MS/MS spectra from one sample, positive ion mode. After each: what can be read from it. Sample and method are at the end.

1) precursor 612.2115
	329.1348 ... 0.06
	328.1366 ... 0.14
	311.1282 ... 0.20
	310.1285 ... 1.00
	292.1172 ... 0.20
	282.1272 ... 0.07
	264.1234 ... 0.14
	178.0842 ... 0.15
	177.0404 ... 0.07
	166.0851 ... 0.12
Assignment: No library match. Formula candidates: C28H35N3NaO11+ 0.22. tR 1.1 min.

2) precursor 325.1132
	264.1224 ... 0.64
	246.1132 ... 0.29 <C14H16NO3+>
	144.0795 ... 0.28
	143.0575 ... 0.25 <C7H8N2Na+>
	132.0798 ... 1.00 <C9H10N+>
	130.0678 ... 0.48
	120.0806 ... 0.69 <C8H10N+>
	105.0701 ... 0.27 <C8H9+>
	103.0556 ... 0.32
	91.0564 ... 0.26
Assignment: Best ion formula, uncertain: C16H18N2NaO4+. This spectrum alone may not be enough to confirm it. Confidence 0.69. tR 1.2 min.
Possible structures for C8H9NO2 [2M+Na]+ (probability): Acetaminophen, CC(=O)Nc1ccc(O)cc1 (0.30); something else (0.70)

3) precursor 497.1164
	437.1562 ... 0.16
	428.0319 ... 0.27
	334.1196 ... 0.12
	306.0755 ... 0.11
	293.0933 ... 0.09
	187.0685 ... 0.14
	177.0324 ... 0.10
	159.0549 ... 0.10
	136.0622 ... 1.00 <C5H6N5+>
	129.1038 ... 0.11
Assignment: Best ion formula, uncertain: C18H22N6O9P+. This scan alone may not settle the call. Confidence 0.70. tR 2.6 min.
Possible structures for C18H21N6O9P [M+H]+ (probability): 2-Amino-3-hydroxy-4-methylbenzoyl-AMP, Cc1ccc(C(=O)OP(=O)(O)OCC2OC(n3cnc4c(N)ncnc43)C(O)C2O)c(N)c1O (0.28); Cc1ncc(COP(=O)(O)OC2C(CO)OC(n3cnc4c(N)ncnc43)C2O)c(C=O)c1O (0.05); something else (0.67)

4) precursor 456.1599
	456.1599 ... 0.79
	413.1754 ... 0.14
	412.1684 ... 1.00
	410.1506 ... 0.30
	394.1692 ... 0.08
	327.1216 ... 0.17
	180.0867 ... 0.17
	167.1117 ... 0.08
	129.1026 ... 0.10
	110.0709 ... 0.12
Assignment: Best ion formula, uncertain: C20H22N7O6+. tR 2.7 min.

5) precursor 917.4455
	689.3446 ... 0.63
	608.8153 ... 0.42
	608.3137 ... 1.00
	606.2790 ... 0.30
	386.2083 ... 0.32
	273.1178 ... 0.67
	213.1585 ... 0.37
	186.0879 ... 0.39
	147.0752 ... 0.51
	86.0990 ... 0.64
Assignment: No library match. Formula: undetermined. tR 3.9 min.

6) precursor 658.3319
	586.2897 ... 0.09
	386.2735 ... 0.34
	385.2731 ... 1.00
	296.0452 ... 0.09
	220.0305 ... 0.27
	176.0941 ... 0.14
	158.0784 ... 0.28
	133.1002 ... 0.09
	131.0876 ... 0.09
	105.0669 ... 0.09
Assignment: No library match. Formula: undetermined. tR 6.3 min.

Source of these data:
Organism: Mus musculus
Acquired on: maXis 4G
Preparation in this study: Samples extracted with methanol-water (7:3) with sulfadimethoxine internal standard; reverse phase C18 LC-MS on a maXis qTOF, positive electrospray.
Material: liver
Treatment: vehicle
Extract: methanol-water (7:3)
Dataset: Bile acids gavage experiment
Keywords: bile acids, mice
